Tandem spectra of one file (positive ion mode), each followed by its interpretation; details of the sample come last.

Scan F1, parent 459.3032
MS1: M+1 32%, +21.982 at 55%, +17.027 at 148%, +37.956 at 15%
(57.071 10) <C4H9+> / (235.052 21) <C12H12O3P+> / (291.115 69) <C16H20O3P+> / (295.110 3) / (347.178 100) <C20H28O3P+> /
(351.173 16) / (403.240 4) / (407.235 33)
Interpretation: Tentatively bis(2,4-ditert-butylphenyl) hydrogen phosphite, CC(C)(C)c1ccc(OP(O)Oc2ccc(C(C)(C)C)cc2C(C)(C)C)c(C(C)(C)C)c1 (C28H43O3P, [M+H]+). Confidence 0.60. It comes off at 6.1 min. Collision energy 27.5.
Ranked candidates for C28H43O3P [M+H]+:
bis(2,4-ditert-butylphenyl) hydrogen phosphite, CC(C)(C)c1ccc(OP(O)Oc2ccc(C(C)(C)C)cc2C(C)(C)C)c(C(C)(C)C)c1: 0.60
none of these: 0.40

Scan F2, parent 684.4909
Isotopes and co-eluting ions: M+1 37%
(57.071 22) <C4H9+> / (69.071 9) <C5H9+> / (71.086 19) <C5H11+> / (73.065 6) <C4H9O+> / (83.086 17) <C6H11+> /
(85.102 14) <C6H13+> / (87.045 7) <C4H7O2+> / (87.081 5) <C5H11O+> / (89.060 100) <C4H9O2+> / (93.071 6) <C7H9+> /
(95.086 9) <C7H11+> / (96.965 11) / (97.102 8) <C7H13+> / (107.071 8) <C4H11O3+> / (107.086 15) <C8H11+> /
(109.102 8) <C8H13+> / (117.091 5) <C6H13O2+> / (121.102 24) / (133.086 86) <C6H13O3+> / (135.117 83) /
(149.118 20) / (149.133 12) / (177.112 20) <C8H17O4+> / (191.180 17) <C14H23+> / (195.123 7) <C8H19O5+> /
(239.149 9) <C10H23O6+> / (283.176 5) <C12H27O7+> / (411.312 4)
Interpretation: Ion formula probably C34H70NO12+. Confidence 0.70. It comes off at 6.1 min. Collision energy 27.5.
Ranked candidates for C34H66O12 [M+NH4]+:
CC(C)CC(C)(C#CC(C)(CC(C)C)OCCOCCOCCOCCOCCO)OCCOCCOCCOCCOCCO: 0.35
none of these: 0.65

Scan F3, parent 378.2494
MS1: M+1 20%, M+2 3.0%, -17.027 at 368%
(57.071 6) <C4H9+ from *CCCC> / (89.060 6) <C4H9O2+> / (96.964 5) / (129.019 77) <C5H5O4+> / (157.013 8) <C6H5O5+> /
(164.921 10) / (185.081 100) <C9H13O4+> / (224.876 7) / (245.139 17) <C12H21O5+ from *C(O)(CC(=O)OCCCC)C(=O)OCCCC> / (259.155 7) <C13H23O5+>
Interpretation: Likely Tributyl citrate, CCCCOC(=O)CC(O)(CC(=O)OCCCC)C(=O)OCCCC (C18H32O7, [M+NH4]+). Confidence 0.72. It comes off at 6.1 min. Collision energy 27.5.
Ranked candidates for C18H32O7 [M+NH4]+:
Tributyl citrate, CCCCOC(=O)CC(O)(CC(=O)OCCCC)C(=O)OCCCC: 0.72
tris(2-methylpropyl) 2-hydroxypropane-1,2,3-tricarboxylate, CC(C)COC(=O)CC(O)(CC(=O)OCC(C)C)C(=O)OCC(C)C: 0.05
dibutyl 2-(1-butylperoxyethenyl)-2-hydroxybutanedioate, C=C(OOCCCC)C(O)(CC(=O)OCCCC)C(=O)OCCCC: 0.03
none of these: 0.20

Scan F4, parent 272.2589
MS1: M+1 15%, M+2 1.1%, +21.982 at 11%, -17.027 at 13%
(57.071 5) <C4H9+> / (58.066 8) <C3H8N+> / (71.086 3) <C5H11+> / (81.071 1) <C6H9+> / (85.102 1) <C6H13+> /
(90.056 1) / (90.977 2) / (95.086 1) <C7H11+> / (96.962 1) / (96.965 1) /
(104.071 21) <C4H10NO2+> / (195.138 1) / (212.166 1) / (237.186 1) / (272.259 100) <C16H34NO2+ (precursor)>
Interpretation: Tentatively 2-(Dodecyldimethylammonio)acetate, CCCCCCCCCCCC[N+](C)(C)CC(=O)[O-] or a related isomer (C16H33NO2, [M+H]+). Class: Carboxylic acids and derivatives. Confidence 0.69. It comes off at 6.1 min. Collision energy 27.5.
Ranked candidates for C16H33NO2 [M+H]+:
2-(Dodecyldimethylammonio)acetate, CCCCCCCCCCCC[N+](C)(C)CC(=O)[O-]: 0.69
none of these: 0.31

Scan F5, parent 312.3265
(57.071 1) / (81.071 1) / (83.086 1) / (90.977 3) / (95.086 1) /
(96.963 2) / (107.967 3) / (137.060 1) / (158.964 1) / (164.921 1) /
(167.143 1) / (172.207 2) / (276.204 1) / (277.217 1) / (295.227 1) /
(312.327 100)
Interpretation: Ion formula probably C20H42NO+. This spectrum alone may not be enough to confirm it. The spectrum may be mixed. It comes off at 6.1 min. Collision energy 27.5.

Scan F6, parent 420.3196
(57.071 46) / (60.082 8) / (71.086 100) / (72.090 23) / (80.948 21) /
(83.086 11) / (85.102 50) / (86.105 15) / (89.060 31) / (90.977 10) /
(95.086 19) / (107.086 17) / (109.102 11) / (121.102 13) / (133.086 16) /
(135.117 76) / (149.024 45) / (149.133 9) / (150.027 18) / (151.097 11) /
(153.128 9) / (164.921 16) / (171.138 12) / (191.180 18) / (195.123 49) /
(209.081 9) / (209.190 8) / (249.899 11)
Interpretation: Tentatively Diisononyl phthalate, CC(C)CCCCCCOC(=O)c1ccccc1C(=O)OCCCCCCC(C)C or a related isomer (C26H42O4, [M+H]+). Class: Benzene and substituted derivatives. The selected precursor is its M+1 isotope peak. Confidence 0.52. The spectrum may be mixed. It comes off at 6.1 min. Collision energy 27.5.

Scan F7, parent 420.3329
(57.071 42) <C4H9+> / (58.074 10) / (71.086 100) <C5H11+> / (72.090 18) / (80.949 21) /
(83.086 9) <C6H11+> / (85.102 43) <C6H13+> / (86.105 18) / (89.060 28) / (90.977 14) /
(95.086 16) <C7H11+> / (96.963 10) / (107.086 12) <C8H11+> / (109.102 13) <C8H13+> / (121.102 9) /
(133.086 17) / (135.117 57) / (149.024 41) / (149.133 9) / (150.027 17) /
(151.097 11) <C6H15O4+> / (153.128 13) <C10H17O+> / (158.965 9) / (164.921 21) / (191.180 15) <C14H23+> /
(195.123 40) <C8H19O5+> / (209.081 9) / (249.898 11)
Interpretation: Tentatively Triethylene glycol bis(2-ethylhexanoate), CCCCC(CC)C(=O)OCCOCCOCCOC(=O)C(CC)CCCC (C22H42O6, [M+NH4]+). This spectrum alone may not be enough to confirm it. Confidence 0.60. The spectrum may be mixed. It comes off at 6.1 min. Collision energy 27.5.
Ranked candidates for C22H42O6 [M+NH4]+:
Triethylene glycol bis(2-ethylhexanoate), CCCCC(CC)C(=O)OCCOCCOCCOC(=O)C(CC)CCCC: 0.60
none of these: 0.40

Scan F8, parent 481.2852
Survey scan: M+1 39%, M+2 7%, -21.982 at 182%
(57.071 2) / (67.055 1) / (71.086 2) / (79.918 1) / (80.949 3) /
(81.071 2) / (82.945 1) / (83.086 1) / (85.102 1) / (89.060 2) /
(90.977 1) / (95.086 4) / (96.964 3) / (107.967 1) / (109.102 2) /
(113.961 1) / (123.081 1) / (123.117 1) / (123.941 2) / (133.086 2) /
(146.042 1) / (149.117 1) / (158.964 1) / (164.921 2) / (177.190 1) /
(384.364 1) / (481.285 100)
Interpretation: Ion formula probably C28H43NaO3P+. Another ion of the same compound would help confirm this. It comes off at 6.1 min. Collision energy 27.5.

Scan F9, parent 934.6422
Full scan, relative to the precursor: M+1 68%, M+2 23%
(83.050 7) <C5H7O+> / (107.049 3) / (149.060 5) <C9H9O2+> / (163.112 7) <C11H15O+> / (219.175 21) <C15H23O+> /
(415.176 100) <C23H27O7+> / (471.239 74) <C27H35O7+> / (527.302 81) <C31H43O7+> / (563.229 32) / (581.240 8) <C32H37O10+> /
(583.364 11) <C35H51O7+> / (619.291 22) / (639.426 7) <C39H59O7+> / (675.353 20) / (731.416 19) /
(787.479 3)
Interpretation: Tentatively CC(C)(C)c1cc(CCC(=O)OCC(CO)(COC(=O)CCc2cc(C(C)(C)C)c(O)c(C(C)(C)C)c2)COC(=O)CCc2cc(C(C)(C)C)c(O)c(C(C)(C)C)c2)cc(C(C)(C)C)c1O (C56H84O10, [M+NH4]+). Confidence 0.70. It comes off at 6.1 min. Collision energy 27.5.
Ranked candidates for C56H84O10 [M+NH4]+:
CC(C)(C)c1cc(CCC(=O)OCC(CO)(COC(=O)CCc2cc(C(C)(C)C)c(O)c(C(C)(C)C)c2)COC(=O)CCc2cc(C(C)(C)C)c(O)c(C(C)(C)C)c2)cc(C(C)(C)C)c1O: 0.70
none of these: 0.30

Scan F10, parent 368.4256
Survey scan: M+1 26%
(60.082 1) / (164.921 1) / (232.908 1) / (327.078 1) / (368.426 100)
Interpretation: Ion formula probably C25H54N+. It comes off at 6.1 min. Collision energy 27.5.

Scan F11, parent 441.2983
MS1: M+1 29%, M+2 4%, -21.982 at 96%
(57.071 2) <C4H9+> / (69.071 1) <C5H9+> / (71.086 1) <C5H11+> / (81.071 1) <C6H9+> / (83.086 2) <C6H11+> /
(85.102 1) <C6H13+> / (87.045 1) <C4H7O2+> / (90.977 2) / (95.086 2) <C7H11+> / (96.964 3) /
(105.034 1) <C7H5O+> / (107.967 1) / (109.102 1) <C8H13+> / (111.044 1) <C6H7O2+> / (119.086 1) <C9H11+> /
(123.117 1) / (137.133 1) / (164.921 1) / (171.006 4) / (189.016 2) <C8H6NaO4+> /
(220.935 2) / (231.064 1) <C11H12NaO4+> / (315.157 14) <C17H24NaO4+> / (329.174 1) <C18H26NaO4+> / (373.160 1) /
(380.390 3) / (423.288 1) <C26H40NaO3+ (loss of H2O)> / (441.298 100) <C26H42NaO4+ (precursor)>
Interpretation: Likely Diisononyl phthalate, CC(C)CCCCCCOC(=O)c1ccccc1C(=O)OCCCCCCC(C)C or a close isomer (C26H42O4, [M+Na]+). Class: Benzene and substituted derivatives. Confidence 0.80. It comes off at 6.1 min. Collision energy 27.5.
Ranked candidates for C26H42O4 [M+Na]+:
Diisononyl phthalate, CC(C)CCCCCCOC(=O)c1ccccc1C(=O)OCCCCCCC(C)C: 0.80
Bis(3,5,5-trimethylhexyl) phthalate, CC(CCOC(=O)c1ccccc1C(=O)OCCC(C)CC(C)(C)C)CC(C)(C)C: 0.05
Dinonyl phthalate, CCCCCCCCCOC(=O)c1ccccc1C(=O)OCCCCCCCCC: 0.04
none of these: 0.11

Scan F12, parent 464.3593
(57.071 29) <C4H9+> / (69.071 8) <C5H9+> / (71.086 51) <C5H11+> / (74.097 9) / (83.086 14) <C6H11+> /
(85.102 34) <C6H13+> / (89.060 46) / (90.977 7) / (95.086 21) <C7H11+> / (96.962 6) /
(96.965 11) / (97.066 6) <C6H9O+> / (107.086 16) <C8H11+> / (107.967 11) / (109.102 16) <C8H13+> /
(121.102 18) / (133.086 42) / (135.117 100) / (149.024 26) <C8H5O3+> / (149.133 11) /
(151.097 18) <C6H15O4+> / (153.128 11) <C10H17O+> / (177.113 8) / (191.071 5) <C11H11O3+> / (191.180 27) <C14H23+> /
(195.123 29) <C8H19O5+> / (209.191 5) <C14H25O+> / (239.149 30) <C10H23O6+>
Interpretation: Ion formula probably C24H50NO7+. This spectrum alone may not be enough to confirm it. Confidence 0.81. The spectrum may be mixed. It comes off at 6.2 min. Collision energy 27.5.
Ranked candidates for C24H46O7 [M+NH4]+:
Tetraethylene glycol di(2-ethylhexanoate), CCCCC(CC)C(=O)OCCOCCOCCOCCOC(=O)C(CC)CCCC: 0.48
2-[2-[2-(2-octanoyloxyethoxy)ethoxy]ethoxy]ethyl octanoate, CCCCCCCC(=O)OCCOCCOCCOCCOC(=O)CCCCCCC: 0.03
none of these: 0.49

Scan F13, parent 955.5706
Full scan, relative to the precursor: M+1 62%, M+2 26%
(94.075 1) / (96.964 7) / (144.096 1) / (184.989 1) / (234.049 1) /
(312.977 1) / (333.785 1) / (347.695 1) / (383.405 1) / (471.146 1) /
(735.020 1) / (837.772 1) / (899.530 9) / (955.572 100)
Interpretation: Ion formula probably C56H84KO10+. Another ion of the same compound would help confirm this. It comes off at 6.2 min. Collision energy 27.5.

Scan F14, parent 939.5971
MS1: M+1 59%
(96.962 1) / (96.966 1) / (219.175 2) <C15H23O+> / (426.489 1) / (631.399 1) <C38H56NaO6+> /
(639.432 1) / (661.411 3) <C39H58NaO7+> / (939.597 100) <C56H84NaO10+ (precursor)>
Interpretation: Tentatively CC(C)(C)c1cc(CCC(=O)OCC(CO)(COC(=O)CCc2cc(C(C)(C)C)c(O)c(C(C)(C)C)c2)COC(=O)CCc2cc(C(C)(C)C)c(O)c(C(C)(C)C)c2)cc(C(C)(C)C)c1O (C56H84O10, [M+Na]+). Confidence 0.64. It comes off at 6.2 min. Collision energy 27.5.
Ranked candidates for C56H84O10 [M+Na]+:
CC(C)(C)c1cc(CCC(=O)OCC(CO)(COC(=O)CCc2cc(C(C)(C)C)c(O)c(C(C)(C)C)c2)COC(=O)CCc2cc(C(C)(C)C)c(O)c(C(C)(C)C)c2)cc(C(C)(C)C)c1O: 0.64
none of these: 0.36

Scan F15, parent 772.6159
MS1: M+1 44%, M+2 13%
(57.071 19) <C4H9+> / (61.066 3) / (69.071 10) <C5H9+> / (71.086 21) <C5H11+> / (73.066 6) <C4H9O+> /
(83.086 11) <C6H11+> / (85.102 20) <C6H13+> / (87.045 12) <C4H7O2+> / (87.081 6) <C5H11O+> / (89.060 100) <C4H9O2+> /
(93.070 4) <C7H9+> / (96.964 3) / (97.102 7) <C7H13+> / (99.117 3) / (107.071 8) <C4H11O3+> /
(107.086 10) <C8H11+> / (111.117 5) <C8H15+> / (117.092 7) <C6H13O2+> / (121.102 10) / (121.123 6) /
(131.071 4) / (133.086 74) <C6H13O3+> / (135.117 50) / (149.118 20) / (149.132 7) /
(177.112 19) <C8H17O4+> / (191.180 8) <C14H23+> / (239.150 3)
Interpretation: Tentatively CCCCCCCCCCCCCCCCCCOCCOCCOCCOCCOCCOCCOCCOCCOCCOCCOCCO or a related isomer (C40H82O12, [M+NH4]+). Confidence 0.52. It comes off at 6.2 min. Collision energy 27.5.
Ranked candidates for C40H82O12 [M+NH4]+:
CCCCCCCCCCCCCCCCCCOCCOCCOCCOCCOCCOCCOCCOCCOCCOCCOCCO: 0.41
CCCCCCCCCCCCCCOCC(C)OCC(C)OCC(C)OCC(C)OCCOCCOCCOCCOCCOCCOCCO (in silico): 0.04
none of these: 0.55

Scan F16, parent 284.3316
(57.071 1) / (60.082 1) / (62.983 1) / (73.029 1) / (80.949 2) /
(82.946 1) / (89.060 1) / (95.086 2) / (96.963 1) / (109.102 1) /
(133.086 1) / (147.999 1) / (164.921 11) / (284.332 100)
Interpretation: Ion formula probably C19H42N+. This spectrum alone may not be enough to confirm it. The spectrum may be mixed. It comes off at 6.2 min. Collision energy 27.5.

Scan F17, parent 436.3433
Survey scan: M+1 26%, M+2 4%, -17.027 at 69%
(57.071 19) <C4H9+> / (65.922 7) / (71.086 34) <C5H11+> / (89.061 3) / (96.964 4) /
(113.133 4) / (149.024 100) <C8H5O3+> / (164.921 6) / (167.034 27) <C8H7O4+> / (191.071 18) <C11H11O3+> /
(209.081 25) <C11H13O4+> / (232.908 5)
Interpretation: Tentatively Diisononyl phthalate, CC(C)CCCCCCOC(=O)c1ccccc1C(=O)OCCCCCCC(C)C or a related isomer (C26H42O4, [M+NH4]+). Class: Benzene and substituted derivatives. Confidence 0.68. It comes off at 6.2 min. Collision energy 27.5.
Ranked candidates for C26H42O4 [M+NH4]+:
Diisononyl phthalate, CC(C)CCCCCCOC(=O)c1ccccc1C(=O)OCCCCCCC(C)C: 0.27
3-O-pentadecyl 1-O-propyl benzene-1,3-dicarboxylate, CCCCCCCCCCCCCCCOC(=O)c1cccc(C(=O)OCCC)c1: 0.03
Dinonyl phthalate, CCCCCCCCCOC(=O)c1ccccc1C(=O)OCCCCCCCCC: 0.03
Octyl decyl phthalate, CCCCCCCCCCOC(=O)c1ccccc1C(=O)OCCCCCCCC: 0.03
none of these: 0.64

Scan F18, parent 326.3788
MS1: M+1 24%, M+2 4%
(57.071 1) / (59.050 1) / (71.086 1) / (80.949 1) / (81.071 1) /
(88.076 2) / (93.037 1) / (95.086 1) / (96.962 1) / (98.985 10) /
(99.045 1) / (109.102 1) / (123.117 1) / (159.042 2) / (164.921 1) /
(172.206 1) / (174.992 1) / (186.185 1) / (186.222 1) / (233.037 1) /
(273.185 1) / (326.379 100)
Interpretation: Ion formula probably C22H48N+. It comes off at 6.2 min. Collision energy 27.5.

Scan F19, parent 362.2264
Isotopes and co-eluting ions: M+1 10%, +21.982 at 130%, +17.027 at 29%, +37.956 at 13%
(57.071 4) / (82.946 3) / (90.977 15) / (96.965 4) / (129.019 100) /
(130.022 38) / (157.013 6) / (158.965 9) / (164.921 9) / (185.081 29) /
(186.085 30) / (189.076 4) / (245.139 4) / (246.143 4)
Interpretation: Likely Tributyl citrate, CCCCOC(=O)CC(O)(CC(=O)OCCCC)C(=O)OCCCC (C18H32O7, [M+H]+). Class: Carboxylic acids and derivatives. The selected precursor is its M+1 isotope peak. Confidence 0.77. It comes off at 6.2 min. Collision energy 27.5.

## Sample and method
Organism: Homo sapiens
MS platform: Thermo Q Exactive Orbitrap
This injection: extract: hexane phase (neutral lipids); material: adipose tissue; clinical group: healthy; sample source: Gluteal WAT; chromatography: Reversed phase; Thermo Accucore C18 (150 x 2.1mm,2.6um); extraction phase: HEX
Title: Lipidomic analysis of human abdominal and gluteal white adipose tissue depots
